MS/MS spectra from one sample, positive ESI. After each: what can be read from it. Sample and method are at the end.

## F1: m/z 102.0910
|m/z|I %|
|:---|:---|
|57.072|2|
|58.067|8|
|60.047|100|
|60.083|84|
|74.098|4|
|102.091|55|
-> Best ion formula, uncertain: C5H12NO+. It comes off at 13.3 min.

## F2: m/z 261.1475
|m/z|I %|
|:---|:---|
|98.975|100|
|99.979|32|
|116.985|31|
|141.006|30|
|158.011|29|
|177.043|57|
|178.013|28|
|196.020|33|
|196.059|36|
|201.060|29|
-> Best ion formula, uncertain: C16H21O3+. Another ion of the same compound would help confirm this. Much of the strong signal is not assigned to this ion. It comes off at 10.7 min.

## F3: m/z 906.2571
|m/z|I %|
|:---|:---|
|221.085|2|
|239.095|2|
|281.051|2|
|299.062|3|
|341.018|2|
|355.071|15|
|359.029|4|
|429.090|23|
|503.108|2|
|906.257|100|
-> Likely siloxane background ion. Confidence 0.95. It comes off at 9.4 min.

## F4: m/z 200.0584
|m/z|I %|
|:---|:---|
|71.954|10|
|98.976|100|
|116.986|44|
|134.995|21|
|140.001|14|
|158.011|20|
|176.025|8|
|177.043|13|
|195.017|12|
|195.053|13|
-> Reads as calcium adduct ion (CaC7H14NO3+). Confidence 0.80. It comes off at 18.0 min.

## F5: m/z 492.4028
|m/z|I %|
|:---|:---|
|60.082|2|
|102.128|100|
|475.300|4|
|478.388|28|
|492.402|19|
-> Best ion formula, uncertain: C30H54NO4+. Confidence 0.50. It comes off at 10.7 min.
Fragment ions: 492.402 precursor; 478.388 C29H52NO4+ (loss of CH2); 102.128 C6H16N+

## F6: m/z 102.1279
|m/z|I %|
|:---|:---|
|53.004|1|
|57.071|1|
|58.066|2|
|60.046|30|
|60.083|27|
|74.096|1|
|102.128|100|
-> Best ion formula, uncertain: C6H16N+. It comes off at 9.5 min.

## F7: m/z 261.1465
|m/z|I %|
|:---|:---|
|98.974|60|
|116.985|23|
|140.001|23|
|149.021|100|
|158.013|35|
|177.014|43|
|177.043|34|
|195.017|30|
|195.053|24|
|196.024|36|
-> Best ion formula, uncertain: C16H21O3+. Another ion of the same compound would help confirm this. Much of the strong signal is not assigned to this ion. It comes off at 9.5 min.

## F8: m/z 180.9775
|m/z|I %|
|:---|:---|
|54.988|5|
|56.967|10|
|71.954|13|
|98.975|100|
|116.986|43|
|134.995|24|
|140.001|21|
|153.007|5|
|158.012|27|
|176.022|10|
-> Reads as calcium adduct ion (CaC4H6O4Na+). Confidence 0.73. It comes off at 18.1 min.

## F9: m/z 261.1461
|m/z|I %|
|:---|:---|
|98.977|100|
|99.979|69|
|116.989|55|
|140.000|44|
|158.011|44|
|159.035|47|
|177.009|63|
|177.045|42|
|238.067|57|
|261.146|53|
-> Best ion formula, uncertain: C16H21O3+. Another ion of the same compound would help confirm this. Much of the strong signal is not assigned to this ion. It comes off at 11.4 min.

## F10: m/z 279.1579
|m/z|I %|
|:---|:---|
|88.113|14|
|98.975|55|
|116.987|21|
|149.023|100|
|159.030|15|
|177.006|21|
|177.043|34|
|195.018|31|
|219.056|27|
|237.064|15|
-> C16H23O4+; most likely C16H22O4 as [M+H]+. No structure assigned. Much of the strong signal is not assigned to this ion. It comes off at 10.7 min.

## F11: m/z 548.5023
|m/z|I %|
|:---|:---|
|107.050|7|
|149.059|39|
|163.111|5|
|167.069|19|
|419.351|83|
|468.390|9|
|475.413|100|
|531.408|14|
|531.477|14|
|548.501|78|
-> Likely Irganox 1076, CCCCCCCCCCCCCCCCCCOC(=O)CCc1cc(C(C)(C)C)c(O)c(C(C)(C)C)c1 or a close isomer (C35H62O3, [M+NH4]+). Likely class: Fatty Acyls. Confidence 0.76. It comes off at 11.7 min.
Candidates for C35H62O3 [M+NH4]+, with the chance of each: 76% Irganox 1076, CCCCCCCCCCCCCCCCCCOC(=O)CCc1cc(C(C)(C)C)c(O)c(C(C)(C)C)c1; 3% octadecyl 3-(2,3-ditert-butyl-4-hydroxyphenyl)propanoate, CCCCCCCCCCCCCCCCCCOC(=O)CCc1ccc(O)c(C(C)(C)C)c1C(C)(C)C; 21% none of these
Fragment ions: 548.501 precursor; 531.477 C35H63O3+ (loss of NH3); 475.413 C31H55O3+ (loss of C4H11N); 419.351 C27H47O3+; 167.069 C9H11O3+; 163.111 C11H15O+; 149.059 C9H9O2+; 107.050 C7H7O+

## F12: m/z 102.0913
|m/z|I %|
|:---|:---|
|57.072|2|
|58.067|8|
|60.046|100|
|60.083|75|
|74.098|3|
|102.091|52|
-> Best ion formula, uncertain: C5H12NO+. It comes off at 17.0 min.

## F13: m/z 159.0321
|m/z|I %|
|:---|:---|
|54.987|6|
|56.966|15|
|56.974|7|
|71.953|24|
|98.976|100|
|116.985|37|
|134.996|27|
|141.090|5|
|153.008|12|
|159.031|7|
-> Likely inorganic or metal-containing ion. Confidence 0.80. It comes off at 18.0 min.

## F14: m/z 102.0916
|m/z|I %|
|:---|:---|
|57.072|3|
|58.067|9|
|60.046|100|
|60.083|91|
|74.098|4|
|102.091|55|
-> Best ion formula, uncertain: C5H12NO+. It comes off at 13.8 min.

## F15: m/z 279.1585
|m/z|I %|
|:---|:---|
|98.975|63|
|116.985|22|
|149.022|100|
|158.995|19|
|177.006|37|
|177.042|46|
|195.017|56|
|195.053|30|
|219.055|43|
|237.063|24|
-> The ion is C16H23O4+. May be an in-source fragment. Much of the strong signal is not assigned to this ion. It comes off at 9.6 min.

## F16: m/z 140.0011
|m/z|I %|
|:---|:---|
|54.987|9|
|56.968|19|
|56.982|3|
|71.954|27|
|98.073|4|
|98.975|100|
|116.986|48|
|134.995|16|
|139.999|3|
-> Likely inorganic or metal-containing ion. Confidence 0.80. It comes off at 18.0 min.

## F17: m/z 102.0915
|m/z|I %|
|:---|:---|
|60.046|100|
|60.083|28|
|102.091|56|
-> Best ion formula, uncertain: C5H12NO+. It comes off at 19.0 min.

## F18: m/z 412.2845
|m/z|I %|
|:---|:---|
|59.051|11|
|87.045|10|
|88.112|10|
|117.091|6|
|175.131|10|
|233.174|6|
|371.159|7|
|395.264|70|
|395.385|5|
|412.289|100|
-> Fragments with one fitting formula: 88.112 C5H14N+, 87.045 C4H7O2+. It comes off at 14.8 min.

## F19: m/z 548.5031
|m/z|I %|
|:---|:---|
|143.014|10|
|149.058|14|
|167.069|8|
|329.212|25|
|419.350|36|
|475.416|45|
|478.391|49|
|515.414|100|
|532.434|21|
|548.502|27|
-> The ion is C35H66NO3+. This scan alone may not settle the call. Much of the strong signal is not assigned to this ion. It comes off at 9.5 min.

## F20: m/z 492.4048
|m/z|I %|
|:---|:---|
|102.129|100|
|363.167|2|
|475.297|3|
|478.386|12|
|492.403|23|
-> Best ion formula, uncertain: C30H54NO4+. Confidence 0.50. It comes off at 11.2 min.
Fragment ions: 492.403 precursor; 478.386 C29H52NO4+ (loss of CH2); 102.129 C6H16N+

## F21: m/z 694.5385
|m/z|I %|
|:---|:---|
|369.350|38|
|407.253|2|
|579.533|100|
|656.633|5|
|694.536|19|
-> The ion is C37H77NO8P+. This scan alone may not settle the call. It comes off at 11.2 min.

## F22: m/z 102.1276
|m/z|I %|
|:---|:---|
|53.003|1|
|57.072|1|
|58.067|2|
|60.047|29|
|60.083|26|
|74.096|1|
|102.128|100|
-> Best ion formula, uncertain: C6H16N+. It comes off at 10.7 min.

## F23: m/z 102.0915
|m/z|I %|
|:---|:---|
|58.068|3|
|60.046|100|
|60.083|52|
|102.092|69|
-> Best ion formula, uncertain: C5H12NO+. It comes off at 17.8 min.

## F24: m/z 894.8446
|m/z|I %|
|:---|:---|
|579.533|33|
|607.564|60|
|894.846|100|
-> C56H112NO6+; most likely C56H108O6 as [M+NH4]+. No structure assigned. Likely class: Glycerolipids. Confidence 0.81. It comes off at 11.2 min.
Fragment ions: 894.846 precursor; 607.564 C39H75O4+; 579.533 C37H71O4+

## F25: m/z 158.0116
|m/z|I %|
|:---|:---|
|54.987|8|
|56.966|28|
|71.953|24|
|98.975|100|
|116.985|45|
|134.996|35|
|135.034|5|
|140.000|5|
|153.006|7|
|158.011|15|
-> Likely inorganic or metal-containing ion. Confidence 0.80. It comes off at 18.0 min.

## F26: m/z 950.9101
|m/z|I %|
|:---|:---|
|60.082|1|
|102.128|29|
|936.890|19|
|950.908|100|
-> Best ion formula, uncertain: C60H120NO6+. Confidence 0.86. It comes off at 11.0 min.
Fragment ions: 950.908 precursor; 936.890 C59H118NO6+ (loss of CH2)

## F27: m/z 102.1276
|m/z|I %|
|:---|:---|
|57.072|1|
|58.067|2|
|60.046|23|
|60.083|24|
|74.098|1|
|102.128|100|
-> Best ion formula, uncertain: C6H16N+. It comes off at 11.4 min.

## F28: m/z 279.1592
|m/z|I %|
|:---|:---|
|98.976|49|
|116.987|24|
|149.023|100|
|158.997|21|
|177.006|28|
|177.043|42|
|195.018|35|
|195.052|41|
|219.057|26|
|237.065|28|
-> The ion is C16H23O4+. May be an in-source fragment. Much of the strong signal is not assigned to this ion. It comes off at 11.2 min.

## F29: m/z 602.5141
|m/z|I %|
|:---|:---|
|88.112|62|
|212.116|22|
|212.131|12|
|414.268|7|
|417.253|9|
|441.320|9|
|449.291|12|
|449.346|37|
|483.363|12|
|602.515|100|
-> Best ion formula, uncertain: C38H68NO4+. Confidence 0.61. It comes off at 9.6 min.
Fragment ions: 602.515 precursor; 449.346 C27H47NO4+•; 88.112 C5H14N+

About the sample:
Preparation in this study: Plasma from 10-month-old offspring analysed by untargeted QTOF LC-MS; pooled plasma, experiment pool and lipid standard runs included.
Material: lipid standards
Run type: standard
Title: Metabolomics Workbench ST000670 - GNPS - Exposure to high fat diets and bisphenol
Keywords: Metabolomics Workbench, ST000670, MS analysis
